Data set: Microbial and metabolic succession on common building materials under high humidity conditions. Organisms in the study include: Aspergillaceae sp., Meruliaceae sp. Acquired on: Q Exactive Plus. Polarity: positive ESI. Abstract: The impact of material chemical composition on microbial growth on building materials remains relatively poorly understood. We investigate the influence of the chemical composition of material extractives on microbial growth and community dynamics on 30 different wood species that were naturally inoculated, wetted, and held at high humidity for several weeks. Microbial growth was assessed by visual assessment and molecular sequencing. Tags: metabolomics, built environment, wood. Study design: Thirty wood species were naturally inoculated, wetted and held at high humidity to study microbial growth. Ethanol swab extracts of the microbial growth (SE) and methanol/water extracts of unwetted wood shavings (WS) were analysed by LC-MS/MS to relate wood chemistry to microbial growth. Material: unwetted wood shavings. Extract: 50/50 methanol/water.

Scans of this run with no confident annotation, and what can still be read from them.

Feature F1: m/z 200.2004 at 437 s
69.0699 → 50 C5H9+
70.0731 → 9
74.0963 → 15 C4H12N+
81.0699 → 7 C6H9+
88.0758 → 7 C4H10NO+
93.0698 → 14 C7H9+
95.0856 → 8 C7H11+
111.1166 → 25 C8H15+ loss of C4H11NO
112.1200 → 5
113.9635 → 5
141.9587 → 5
181.0861 → 19
182.0890 → 7
200.2005 → 100 C12H26NO+ (precursor)
Assignment: Tentative composition C12H26NO+.

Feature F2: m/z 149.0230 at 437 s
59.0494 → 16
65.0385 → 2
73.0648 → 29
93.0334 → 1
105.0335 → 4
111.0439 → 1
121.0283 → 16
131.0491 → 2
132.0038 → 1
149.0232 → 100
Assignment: The ion is C8H5O3+. May be an in-source fragment.

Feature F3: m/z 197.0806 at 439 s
55.0181 → 4
73.0283 → 19 C3H5O2+
81.0697 → 3
95.0853 → 4 C7H11+
110.0363 → 4
125.0596 → 49 C7H9O2+ loss of C3H4O2
137.0600 → 5 C8H9O2+ loss of C2H4O2
147.0437 → 7 C9H7O2+ loss of CH6O2
151.0388 → 100 C8H7O3+ loss of C2H6O
151.0754 → 3
152.0424 → 6
179.0701 → 63 C10H11O3+ loss of H2O
180.0736 → 3
197.0808 → 22 C10H13O4+ (precursor)
Assignment: [M+H]+ of C10H12O4; best candidate, uncertain: beta-Hydroxypropiovanillone, COc1cc(C(=O)CCO)ccc1O. Likely class: Organooxygen compounds.
Candidates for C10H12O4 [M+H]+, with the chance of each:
beta-Hydroxypropiovanillone, COc1cc(C(=O)CCO)ccc1O: 56%
3-hydroxy-1-(3-hydroxy-4-methoxyphenyl)propan-1-one, COc1ccc(C(=O)CCO)cc1O: 3%
not listed: 41%

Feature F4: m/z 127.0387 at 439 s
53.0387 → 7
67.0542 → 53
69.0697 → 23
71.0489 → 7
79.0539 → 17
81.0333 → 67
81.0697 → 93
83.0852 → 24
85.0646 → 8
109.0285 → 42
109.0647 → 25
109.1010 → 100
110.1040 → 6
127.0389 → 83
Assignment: Tentative composition C6H7O3+.

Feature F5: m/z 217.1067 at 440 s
55.0543 → 7 C4H7+
69.0698 → 11 C5H9+
83.0490 → 26 C5H7O+
89.0593 → 5 C4H9O2+
101.0595 → 11 C5H9O2+
111.0439 → 52 C6H7O2+
111.1164 → 8 C8H15+
129.0694 → 7
155.0699 → 100 C8H11O3+ loss of C2H6O2
156.0735 → 6
173.0805 → 91 C8H13O4+ loss of C2H4O
174.0836 → 4
199.0965 → 9 C10H15O4+ loss of H2O
217.1064 → 60 C10H17O5+ (precursor)
Assignment: [M+H]+ of C10H16O5; best candidate, uncertain: Lactone G (AA-DEG), O=C1CCCCC(=O)OCCOCCO1.
Candidates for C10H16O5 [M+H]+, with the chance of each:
Lactone G (AA-DEG), O=C1CCCCC(=O)OCCOCCO1: 61%
not listed: 39%

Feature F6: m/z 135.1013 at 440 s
59.0494 → 3
73.0647 → 100 C4H9O+ loss of C2H6O2
74.0681 → 4
75.0260 → 4
89.0596 → 24 C4H9O2+ loss of C2H6O
92.0523 → 3
117.0908 → 3
118.0317 → 7
Assignment: Likely 2-(2-Ethoxyethoxy)ethanol, CCOCCOCCO (C6H14O3, [M+H]+). Likely class: Organooxygen compounds.
Candidates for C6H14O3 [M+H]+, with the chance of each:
2-(2-Ethoxyethoxy)ethanol, CCOCCOCCO: 80%
not listed: 20%

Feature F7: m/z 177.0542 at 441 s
75.0260 → 10
92.0523 → 2
118.0317 → 14
136.0425 → 3
149.0231 → 100 C8H5O3+ loss of C2H4
150.0264 → 6
177.0546 → 2 C10H9O3+ (precursor)
Assignment: Likely Monoethyl phthalate, CCOC(=O)c1ccccc1C(=O)O or a close isomer (C10H10O4, [M+H-H2O]+).
Candidates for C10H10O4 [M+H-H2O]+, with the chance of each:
Monoethyl phthalate, CCOC(=O)c1ccccc1C(=O)O: 19%
not listed: 81%

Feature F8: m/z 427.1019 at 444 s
123.0439 → 66 C7H7O2+
139.0384 → 21 C7H7O3+
147.0438 → 5 C9H7O2+
210.9690 → 31
233.9842 → 29
241.0494 → 12 C14H9O4+
263.0549 → 6 C13H11O6+
269.0436 → 16 C15H9O5+
273.0383 → 5 C14H9O6+
275.0547 → 29 C14H11O6+
287.0546 → 100 C15H11O6+
326.9932 → 11
345.0037 → 25
409.0902 → 13 C22H17O8+ loss of H2O
Assignment: C22H19O9+; most likely C22H18O9 as [M+H]+. No structure assigned.

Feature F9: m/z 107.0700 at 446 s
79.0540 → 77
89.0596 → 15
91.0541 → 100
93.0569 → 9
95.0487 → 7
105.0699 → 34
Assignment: The ion is C4H11O3+. Some main peaks are unassigned, so the spectrum may be mixed.

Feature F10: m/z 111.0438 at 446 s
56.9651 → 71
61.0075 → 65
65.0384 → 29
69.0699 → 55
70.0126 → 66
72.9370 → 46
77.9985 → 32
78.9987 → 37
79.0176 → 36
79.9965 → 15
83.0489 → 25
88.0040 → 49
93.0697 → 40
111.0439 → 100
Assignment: The ion is C6H7O2+. May be an in-source fragment.

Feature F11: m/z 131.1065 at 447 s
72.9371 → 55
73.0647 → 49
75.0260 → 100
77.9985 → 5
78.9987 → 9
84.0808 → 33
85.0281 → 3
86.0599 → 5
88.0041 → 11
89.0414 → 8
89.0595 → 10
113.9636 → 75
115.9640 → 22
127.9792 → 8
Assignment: Mass differences fit C3H6 to 89.0595. Low-mass fragments fit 89.0595 C4H9O2+, 84.0808 C5H10N+, 73.0647 C4H9O+.

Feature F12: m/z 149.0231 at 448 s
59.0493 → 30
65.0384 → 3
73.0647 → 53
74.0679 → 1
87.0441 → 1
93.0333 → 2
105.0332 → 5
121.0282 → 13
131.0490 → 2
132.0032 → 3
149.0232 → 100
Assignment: Tentative composition C8H5O3+. May be an in-source fragment.

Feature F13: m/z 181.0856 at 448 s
93.0697 → 2 C7H9+ loss of C3H4O3
105.0334 → 3 C7H5O+ loss of C3H8O2
111.9681 → 4
121.0646 → 3 C8H9O+ loss of C2H4O2
135.0437 → 5 C8H7O2+ loss of C2H6O
137.0594 → 2 C8H9O2+ loss of C2H4O
138.0672 → 3 C8H10O2+•
139.0385 → 5 C7H7O3+ loss of C3H6
139.9626 → 2
148.0518 → 9 C9H8O2+•
151.0752 → 9 C9H11O2+ loss of CH2O
153.0545 → 2 C8H9O3+ loss of C2H4
163.0387 → 14
181.0856 → 100 C10H13O3+ (precursor)
Assignment: C10H13O3+; most likely C10H12O3 as [M+H]+. No structure assigned.

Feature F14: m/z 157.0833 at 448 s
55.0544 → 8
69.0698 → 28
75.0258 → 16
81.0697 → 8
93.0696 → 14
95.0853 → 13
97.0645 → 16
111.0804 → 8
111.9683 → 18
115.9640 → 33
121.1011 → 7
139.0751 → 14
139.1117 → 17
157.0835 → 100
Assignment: Tentative composition C6H14NaO3+.

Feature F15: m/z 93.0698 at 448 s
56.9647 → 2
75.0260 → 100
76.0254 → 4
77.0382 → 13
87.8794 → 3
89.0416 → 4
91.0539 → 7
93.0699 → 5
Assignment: The ion is C7H9+. May be an in-source fragment. Some main peaks are unassigned, so the spectrum may be mixed.

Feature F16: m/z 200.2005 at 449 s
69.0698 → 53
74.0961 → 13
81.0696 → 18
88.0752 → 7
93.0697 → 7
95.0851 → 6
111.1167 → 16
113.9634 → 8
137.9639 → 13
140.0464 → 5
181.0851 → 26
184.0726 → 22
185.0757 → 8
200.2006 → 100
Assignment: Low-mass fragments fit 111.1167 C8H15+, 88.0752 C4H10NO+, 74.0961 C4H12N+, 69.0698 C5H9+.

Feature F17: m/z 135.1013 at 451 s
73.0647 → 100 C4H9O+ loss of C2H6O2
74.0678 → 4
75.0259 → 3
89.0595 → 20 C4H9O2+ loss of C2H6O
118.0317 → 5
Assignment: Likely 2-(2-Ethoxyethoxy)ethanol, CCOCCOCCO (C6H14O3, [M+H]+). Likely class: Organooxygen compounds.
Candidates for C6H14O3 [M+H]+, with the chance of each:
2-(2-Ethoxyethoxy)ethanol, CCOCCOCCO: 80%
not listed: 20%

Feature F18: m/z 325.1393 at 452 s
54.0784 → 3
69.0332 → 5 C4H5O+
71.0491 → 4
75.0259 → 6
81.0333 → 17 C5H5O+
123.0436 → 6 C7H7O2+
136.9317 → 4
139.0386 → 7 C7H7O3+
163.1164 → 4
175.0865 → 5 C10H11N2O+
191.0813 → 100 C10H11N2O2+
192.0848 → 6
289.1156 → 5
307.1277 → 16 C15H19N2O5+ loss of H2O
Assignment: Likely Quinoxalinedione + 2Methyl +, Cc1cc2[nH]c(=O)c(=O)n(CC(O)C(O)C(O)CO)c2cc1C (C15H20N2O6, [M+H]+). Likely class: Diazanaphthalenes.
Candidates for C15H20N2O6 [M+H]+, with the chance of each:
Quinoxalinedione + 2Methyl +, Cc1cc2[nH]c(=O)c(=O)n(CC(O)C(O)C(O)CO)c2cc1C: 82%
not listed: 18%

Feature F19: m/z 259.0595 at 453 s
107.0488 → 8 C7H7O+
111.0437 → 5 C6H7O2+
163.0754 → 8
167.0704 → 7
181.0861 → 19
184.0732 → 7
189.1277 → 6
194.9744 → 9
204.9703 → 5
213.0550 → 10 C13H9O3+ loss of CH2O2
217.9913 → 6
231.0650 → 100 C13H11O4+ loss of CO
241.0494 → 33 C14H9O4+ loss of H2O
259.0599 → 11 C14H11O5+ (precursor)
Assignment: C14H11O5+; most likely C14H10O5 as [M+H]+. No structure assigned.
Candidates, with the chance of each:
Cc1c2cc(O)c(=O)cc-2oc2cc(O)c(O)cc12 as [M+H]+: 28%
Thysanone, CC1CC2=C(C(=O)c3c(O)cc(O)cc3C2=O)C(O)O1 as [M+H-H2O]+: 10%
9-hydroxy-7-methoxy-1H-benzo[g]isochromene-5,10-dione, COc1cc(O)c2c(c1)C(=O)C1=C(COC=C1)C2=O as [M+H]+: 5%
not listed: 57%

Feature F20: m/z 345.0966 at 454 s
75.0260 → 23
117.0727 → 2
123.0438 → 100 C7H7O2+
137.0597 → 7 C8H9O2+
147.0439 → 7 C9H7O2+
163.0386 → 36 C9H7O3+
165.0549 → 3
187.0384 → 2
193.0502 → 3
262.9989 → 2
285.0763 → 3
286.2190 → 14
304.2298 → 6
Assignment: C18H17O7+; most likely C18H16O7 as [M+H]+. No structure assigned.

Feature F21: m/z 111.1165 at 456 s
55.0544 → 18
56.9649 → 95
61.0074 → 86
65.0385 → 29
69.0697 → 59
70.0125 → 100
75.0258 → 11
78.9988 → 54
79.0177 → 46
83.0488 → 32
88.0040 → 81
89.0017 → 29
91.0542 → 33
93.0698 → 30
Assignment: Tentative composition C8H15+. May be an in-source fragment. Some main peaks are unassigned, so the spectrum may be mixed.

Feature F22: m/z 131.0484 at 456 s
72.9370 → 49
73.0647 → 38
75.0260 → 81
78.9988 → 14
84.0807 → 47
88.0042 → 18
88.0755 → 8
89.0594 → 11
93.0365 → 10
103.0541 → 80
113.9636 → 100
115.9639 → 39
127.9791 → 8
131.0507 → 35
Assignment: Mass differences fit CO to 103.0541. Low-mass fragments fit 103.0541 C8H7+, 84.0807 C5H10N+.

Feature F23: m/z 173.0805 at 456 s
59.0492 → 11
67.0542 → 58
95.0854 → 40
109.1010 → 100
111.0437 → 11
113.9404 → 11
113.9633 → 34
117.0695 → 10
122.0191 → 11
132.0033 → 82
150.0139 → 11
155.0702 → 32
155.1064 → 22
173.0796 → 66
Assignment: Tentative composition C8H13O4+. This ion alone may not settle the call.

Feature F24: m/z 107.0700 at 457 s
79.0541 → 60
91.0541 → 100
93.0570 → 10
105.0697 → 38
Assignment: The ion is C4H11O3+. This scan alone may not settle the call. Some main peaks are unassigned, so the spectrum may be mixed.

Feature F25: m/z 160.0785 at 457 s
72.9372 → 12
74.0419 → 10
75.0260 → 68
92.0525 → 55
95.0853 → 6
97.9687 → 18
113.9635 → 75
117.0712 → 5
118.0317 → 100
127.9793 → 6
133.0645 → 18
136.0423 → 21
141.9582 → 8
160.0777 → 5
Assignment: Mass differences fit C3H6 to 118.0317. Low-mass fragments fit 95.0853 C7H11+.

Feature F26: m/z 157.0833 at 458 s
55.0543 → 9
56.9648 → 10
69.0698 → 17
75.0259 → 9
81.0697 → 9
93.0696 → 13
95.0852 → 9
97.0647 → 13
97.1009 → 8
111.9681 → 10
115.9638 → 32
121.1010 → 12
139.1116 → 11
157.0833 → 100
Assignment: Tentative composition C6H14NaO3+. This scan alone may not settle the call.

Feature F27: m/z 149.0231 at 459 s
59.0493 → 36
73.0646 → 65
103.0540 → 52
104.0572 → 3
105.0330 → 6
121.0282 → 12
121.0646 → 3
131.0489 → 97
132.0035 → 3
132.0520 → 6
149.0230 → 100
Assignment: Tentative composition C8H5O3+. May be an in-source fragment. Some main peaks are unassigned, so the spectrum may be mixed.

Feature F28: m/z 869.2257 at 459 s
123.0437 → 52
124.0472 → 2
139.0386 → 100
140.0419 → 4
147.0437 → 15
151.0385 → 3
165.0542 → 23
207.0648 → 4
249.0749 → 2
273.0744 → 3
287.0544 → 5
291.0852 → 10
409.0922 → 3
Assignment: Low-mass fragments fit 139.0386 C7H7O3+, 123.0437 C7H7O2+.

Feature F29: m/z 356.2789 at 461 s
75.0256 → 3
118.0776 → 15 C9H10+•
123.0439 → 2
133.1012 → 3
137.0591 → 3
159.0803 → 3
160.1240 → 4
161.0958 → 99 C11H13O+
175.1119 → 4
176.1192 → 34 C12H16O+•
177.0907 → 48 C11H13O2+
249.1844 → 100
249.2085 → 5
250.1878 → 3
Assignment: Tentative composition C20H38NO4+.
